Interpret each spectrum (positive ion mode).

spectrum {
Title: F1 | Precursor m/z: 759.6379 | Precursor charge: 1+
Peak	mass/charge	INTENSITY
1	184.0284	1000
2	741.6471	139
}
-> Ion C43H88N2O6P+, likely [M+H]+ of C43H87N2O6P; structure open. Confidence 0.78. RT 22.3 min.
Annotated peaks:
  184.0284: C8H9O3P+•

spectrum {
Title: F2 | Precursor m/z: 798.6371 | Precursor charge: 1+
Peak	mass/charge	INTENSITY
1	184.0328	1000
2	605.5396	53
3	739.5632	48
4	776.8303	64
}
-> Tentative composition C46H89NO7P+. A better scan would help confirm this. RT 22.4 min.

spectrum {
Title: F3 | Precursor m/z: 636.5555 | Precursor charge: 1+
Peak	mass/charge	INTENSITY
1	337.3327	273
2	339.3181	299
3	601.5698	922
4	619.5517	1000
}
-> Tentative composition C39H74NO5+. A better scan would help confirm this. Confidence 0.78. RT 22.5 min.
Annotated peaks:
  619.5517: C39H73NO4+•

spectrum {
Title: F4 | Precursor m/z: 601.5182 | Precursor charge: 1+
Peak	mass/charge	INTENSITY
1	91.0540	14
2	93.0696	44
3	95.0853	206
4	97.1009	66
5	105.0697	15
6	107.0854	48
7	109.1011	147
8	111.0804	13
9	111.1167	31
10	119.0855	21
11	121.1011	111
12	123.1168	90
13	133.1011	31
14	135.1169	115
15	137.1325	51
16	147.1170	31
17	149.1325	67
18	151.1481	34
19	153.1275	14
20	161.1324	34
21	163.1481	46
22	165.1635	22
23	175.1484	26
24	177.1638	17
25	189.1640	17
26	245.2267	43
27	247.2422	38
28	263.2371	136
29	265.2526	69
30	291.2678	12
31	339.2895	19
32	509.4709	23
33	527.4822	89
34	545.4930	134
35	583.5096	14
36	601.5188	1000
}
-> Tentative composition C39H69O4+. Confidence 0.85. RT 22.5 min.
Annotated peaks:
  91.0540: C7H7+
  93.0696: C7H9+
  95.0853: C7H11+
  97.1009: C7H13+
  105.0697: C8H9+
  107.0854: C8H11+
  109.1011: C8H13+
  111.0804: C7H11O+
  111.1167: C8H15+
  119.0855: C9H11+
  121.1011: C9H13+
  123.1168: C9H15+
  133.1011: C10H13+
  135.1169: C10H15+
  137.1325: C10H17+
  147.1170: C11H15+
  149.1325: C11H17+
  151.1481: C11H19+
  153.1275: C10H17O+
  161.1324: C12H17+
  163.1481: C12H19+
  165.1635: C12H21+
  175.1484: C13H19+
  177.1638: C13H21+
  189.1640: C14H21+
  245.2267: C18H29+
  247.2422: C18H31+
  263.2371: C18H31O+
  265.2526: C18H33O+
  291.2678: C20H35O+
  339.2895: C21H39O3+
  509.4709: C36H61O+ (C3H8O3 lost)
  527.4822: C36H63O2+ (C3H6O2 lost)
  545.4930: C36H65O3+ (C3H4O lost)
  583.5096: C39H67O3+ (H2O lost)
  601.5188: precursor

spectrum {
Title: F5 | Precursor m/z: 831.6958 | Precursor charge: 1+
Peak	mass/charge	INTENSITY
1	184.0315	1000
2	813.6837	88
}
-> Likely the lipid SM 42:1;O3 (C47H95N2O7P, [M+H]+). A better scan would help confirm this. Confidence 0.71. RT 22.6 min.
Annotated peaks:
  813.6837: C47H94N2O6P+ (H2O lost)

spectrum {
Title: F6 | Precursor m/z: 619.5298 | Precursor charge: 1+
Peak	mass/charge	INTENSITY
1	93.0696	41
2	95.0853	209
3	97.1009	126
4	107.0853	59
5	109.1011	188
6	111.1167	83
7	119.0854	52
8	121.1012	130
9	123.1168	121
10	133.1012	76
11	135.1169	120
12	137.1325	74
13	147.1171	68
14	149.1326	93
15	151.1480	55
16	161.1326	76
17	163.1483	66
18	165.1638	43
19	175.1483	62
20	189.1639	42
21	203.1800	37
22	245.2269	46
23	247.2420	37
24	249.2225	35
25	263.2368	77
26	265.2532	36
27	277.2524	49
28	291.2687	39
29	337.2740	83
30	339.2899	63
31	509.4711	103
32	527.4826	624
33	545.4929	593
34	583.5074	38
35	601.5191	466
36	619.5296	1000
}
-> Ion C39H71O5+, likely [M+H]+ of C39H70O5; structure open. Confidence 0.85. RT 22.6 min.
Annotated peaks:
  93.0696: C7H9+
  95.0853: C7H11+
  97.1009: C7H13+
  107.0853: C8H11+
  109.1011: C8H13+
  111.1167: C8H15+
  119.0854: C9H11+
  121.1012: C9H13+
  123.1168: C9H15+
  133.1012: C10H13+
  135.1169: C10H15+
  137.1325: C10H17+
  147.1171: C11H15+
  149.1326: C11H17+
  151.1480: C11H19+
  161.1326: C12H17+
  163.1483: C12H19+
  165.1638: C12H21+
  175.1483: C13H19+
  189.1639: C14H21+
  203.1800: C15H23+
  245.2269: C18H29+
  247.2420: C18H31+
  263.2368: C18H31O+
  265.2532: C18H33O+
  277.2524: C19H33O+
  291.2687: C20H35O+
  337.2740: C21H37O3+
  339.2899: C21H39O3+
  509.4711: C36H61O+
  527.4826: C36H63O2+ (C3H8O3 lost)
  545.4929: C36H65O3+ (C3H6O2 lost)
  583.5074: C39H67O3+ (2 H2O lost)
  601.5191: C39H69O4+ (H2O lost)
  619.5296: precursor

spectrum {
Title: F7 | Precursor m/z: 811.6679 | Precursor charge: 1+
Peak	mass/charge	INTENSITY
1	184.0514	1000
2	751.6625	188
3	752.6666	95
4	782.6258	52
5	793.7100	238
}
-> Ion C47H92N2O6P+, likely [M+H]+ of C47H91N2O6P; structure open. A better scan would help confirm this. Confidence 0.74. RT 22.7 min.
Annotated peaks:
  752.6666: C46H91NO4P+ (CHNO2 lost)

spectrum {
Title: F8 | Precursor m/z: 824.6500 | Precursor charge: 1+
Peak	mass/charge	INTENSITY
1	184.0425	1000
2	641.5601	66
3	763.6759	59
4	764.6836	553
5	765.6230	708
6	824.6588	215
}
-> Tentative composition C48H91NO7P+. A better scan would help confirm this. RT 22.7 min.

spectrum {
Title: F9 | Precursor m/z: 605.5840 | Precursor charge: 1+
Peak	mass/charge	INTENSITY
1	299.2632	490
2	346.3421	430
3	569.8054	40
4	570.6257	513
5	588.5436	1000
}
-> Likely inorganic or metal-containing ion. A better scan would help confirm this. Confidence 0.78. RT 22.7 min.

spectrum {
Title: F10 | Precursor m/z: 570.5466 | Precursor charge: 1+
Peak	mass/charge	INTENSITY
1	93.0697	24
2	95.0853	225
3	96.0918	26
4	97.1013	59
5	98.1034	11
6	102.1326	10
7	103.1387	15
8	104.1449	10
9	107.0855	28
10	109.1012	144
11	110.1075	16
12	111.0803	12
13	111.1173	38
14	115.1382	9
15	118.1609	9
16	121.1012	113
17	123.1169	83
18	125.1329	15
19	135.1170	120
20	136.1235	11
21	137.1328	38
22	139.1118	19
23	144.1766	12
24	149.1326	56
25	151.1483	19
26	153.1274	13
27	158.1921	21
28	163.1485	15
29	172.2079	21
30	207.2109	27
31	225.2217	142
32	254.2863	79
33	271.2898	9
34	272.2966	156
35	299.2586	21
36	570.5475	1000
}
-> Fragments with one fitting formula: 163.1485 C12H19+, 153.1274 C10H17O+, 151.1483 C11H19+, 149.1326 C11H17+, 139.1118 C9H15O+, 137.1328 C10H17+, 135.1170 C10H15+, 125.1329 C9H17+, 123.1169 C9H15+, 121.1012 C9H13+, 111.1173 C8H15+, 111.0803 C7H11O+, 109.1012 C8H13+, 107.0855 C8H11+, 97.1013 C7H13+, 95.0853 C7H11+, 93.0697 C7H9+. Formula: undetermined. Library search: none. RT 22.7 min.

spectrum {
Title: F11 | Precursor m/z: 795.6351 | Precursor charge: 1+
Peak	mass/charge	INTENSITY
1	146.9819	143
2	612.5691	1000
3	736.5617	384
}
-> Ion C44H89N2NaO6P+, likely [M+Na]+ of C44H89N2O6P; structure open. Confidence 0.77. RT 22.8 min.
Annotated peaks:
  146.9819: C2H5NaO4P+
  736.5617: C41H80NNaO6P+ (C3H9N lost)

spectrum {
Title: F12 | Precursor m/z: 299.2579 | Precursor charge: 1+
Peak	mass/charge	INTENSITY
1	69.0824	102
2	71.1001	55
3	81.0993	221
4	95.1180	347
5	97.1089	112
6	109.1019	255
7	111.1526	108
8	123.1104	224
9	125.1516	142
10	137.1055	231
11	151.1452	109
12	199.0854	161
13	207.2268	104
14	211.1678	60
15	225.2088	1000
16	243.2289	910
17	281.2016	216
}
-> Tentative composition C18H35O3+. A better scan would help confirm this. RT 22.8 min.

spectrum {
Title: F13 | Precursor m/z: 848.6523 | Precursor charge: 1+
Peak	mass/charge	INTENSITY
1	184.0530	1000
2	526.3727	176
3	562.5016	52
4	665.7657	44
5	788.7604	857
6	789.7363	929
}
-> Tentative composition C50H91NO7P+. A better scan would help confirm this. RT 22.8 min.

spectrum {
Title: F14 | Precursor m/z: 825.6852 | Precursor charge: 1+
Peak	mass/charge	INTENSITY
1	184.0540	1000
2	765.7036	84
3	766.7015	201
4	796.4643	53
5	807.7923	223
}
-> Tentative composition C48H94N2O6P+. A better scan would help confirm this. RT 22.9 min.

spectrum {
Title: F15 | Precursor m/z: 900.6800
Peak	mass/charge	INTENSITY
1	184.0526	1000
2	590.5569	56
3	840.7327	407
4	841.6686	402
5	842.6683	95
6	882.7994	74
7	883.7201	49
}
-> Tentatively the lipid PC O-46:8 (C54H94NO7P, [M+H]+). A better scan would help confirm this. Confidence 0.63. RT 22.9 min.
Annotated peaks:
  841.6686: C52H92NO5P+•

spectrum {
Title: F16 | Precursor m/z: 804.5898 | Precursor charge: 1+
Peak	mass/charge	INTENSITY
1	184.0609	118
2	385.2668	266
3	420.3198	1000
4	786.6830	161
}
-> Ion formula C47H83NO7P+; adduct and structure open. A better scan would help confirm this. RT 22.9 min.

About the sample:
Source: Homo sapiens
Mass spectrometer: LTQ Velos ETD
Preparation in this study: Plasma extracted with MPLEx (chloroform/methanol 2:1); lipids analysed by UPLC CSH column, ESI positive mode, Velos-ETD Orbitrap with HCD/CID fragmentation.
Material: blood plasma
Clinical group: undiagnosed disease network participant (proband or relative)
Method: LC-MS/MS lipidomics, positive mode
Title: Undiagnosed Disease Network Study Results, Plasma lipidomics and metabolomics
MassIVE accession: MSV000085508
